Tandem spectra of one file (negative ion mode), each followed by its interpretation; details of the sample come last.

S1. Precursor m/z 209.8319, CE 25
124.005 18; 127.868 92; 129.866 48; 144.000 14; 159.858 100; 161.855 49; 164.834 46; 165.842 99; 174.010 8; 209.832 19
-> Likely inorganic or metal-containing ion. RT = 0.9 min

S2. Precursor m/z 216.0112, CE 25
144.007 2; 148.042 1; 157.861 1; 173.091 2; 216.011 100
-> Ion formula probably C11H6NO2S-. The spectrum may be mixed. RT = 1.0 min

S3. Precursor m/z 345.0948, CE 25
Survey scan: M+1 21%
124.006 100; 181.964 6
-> Formula candidates: C12H18N4O6P- (score 0.14, explains 82%). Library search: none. RT = 1.0 min

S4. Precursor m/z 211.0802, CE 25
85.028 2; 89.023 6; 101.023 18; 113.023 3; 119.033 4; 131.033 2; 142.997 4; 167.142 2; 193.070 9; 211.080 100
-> Ion formula probably C7H15O7-. RT = 1.0 min

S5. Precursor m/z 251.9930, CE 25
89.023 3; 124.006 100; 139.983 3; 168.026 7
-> Formula candidates: C5H8N3O5P2- (score 0.12, explains 67%). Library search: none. RT = 1.0 min

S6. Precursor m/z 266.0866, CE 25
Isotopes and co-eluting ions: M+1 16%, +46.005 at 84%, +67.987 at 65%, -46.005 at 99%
89.023 8; 100.039 17 (C4H6NO2-); 101.023 42; 119.033 59 (C4H7O4-); 124.005 52; 134.045 100 (C4H8NO4-); 154.061 18; 180.065 16; 181.964 9; 266.087 24 (precursor)
-> Ion formula probably C9H16NO8-. Another ion of the same compound would help confirm this. RT = 1.0 min

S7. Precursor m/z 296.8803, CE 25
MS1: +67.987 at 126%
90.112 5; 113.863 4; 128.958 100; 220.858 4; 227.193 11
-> Likely inorganic or metal-containing ion. RT = 1.2 min

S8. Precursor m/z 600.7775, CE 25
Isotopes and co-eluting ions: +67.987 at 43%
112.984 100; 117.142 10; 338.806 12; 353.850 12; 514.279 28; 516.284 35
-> Likely inorganic or metal-containing ion. A better scan would help confirm this. RT = 1.2 min

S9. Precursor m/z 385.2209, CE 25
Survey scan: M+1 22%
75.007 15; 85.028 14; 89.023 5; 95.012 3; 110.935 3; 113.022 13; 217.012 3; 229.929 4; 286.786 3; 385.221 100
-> Ion formula probably C20H33O7-. A better scan would help confirm this. RT = 1.2 min

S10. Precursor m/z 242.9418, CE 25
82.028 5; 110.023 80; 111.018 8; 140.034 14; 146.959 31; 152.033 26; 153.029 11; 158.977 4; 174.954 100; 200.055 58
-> Likely inorganic or metal-containing ion. The spectrum may be mixed. RT = 1.5 min

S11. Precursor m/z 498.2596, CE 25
80.940 5; 110.930 5; 196.035 7; 203.178 6 (C15H23-); 214.047 5 (C5H13NO6P-); 257.226 19 (C19H29-); 301.215 100 (C20H29O2-); 314.151 5 (C15H25NO4P-); 362.190 5; 386.237 11
-> Likely the lipid LPE 20:5 (C25H42NO7P, [M-H]-). The spectrum may be mixed. RT = 1.5 min

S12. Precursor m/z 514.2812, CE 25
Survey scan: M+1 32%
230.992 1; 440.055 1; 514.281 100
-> Ion formula probably C26H44NO7S-. A better scan would help confirm this. RT = 1.5 min

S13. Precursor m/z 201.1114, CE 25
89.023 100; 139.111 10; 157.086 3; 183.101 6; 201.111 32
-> Ion formula probably C10H17O4-. Much of the strong signal is not assigned to this ion. The spectrum may be mixed. RT = 1.8 min

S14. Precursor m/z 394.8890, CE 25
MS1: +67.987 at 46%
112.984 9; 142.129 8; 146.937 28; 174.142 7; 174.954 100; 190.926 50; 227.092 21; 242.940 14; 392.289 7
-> Likely inorganic or metal-containing ion. RT = 1.9 min

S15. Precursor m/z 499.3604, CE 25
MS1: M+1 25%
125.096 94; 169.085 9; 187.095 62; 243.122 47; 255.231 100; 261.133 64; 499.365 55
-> Formula candidates: C22H52N4O6P- (score 0.67, explains 100%). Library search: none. RT = 1.9 min

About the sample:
Sample origin: Mus musculus
Instrument: Thermo Q Exactive Plus Orbitrap
Study design: Hepatic lipidomics in mice tests how overexpressed LBP (LBP knock-in) changes liver lipid composition on normal or 16-week high-fat diet. A second set compares wild-type mice after 24 h fasting with and without 3 h N-acetylcysteine treatment.
Sample metadata: material: liver; time: 16 weeks; treatment: normal diet; method: negative mode, reversed phase C18; genotype: LBP overexpression knock-in (LBP KI/KI)
Dataset: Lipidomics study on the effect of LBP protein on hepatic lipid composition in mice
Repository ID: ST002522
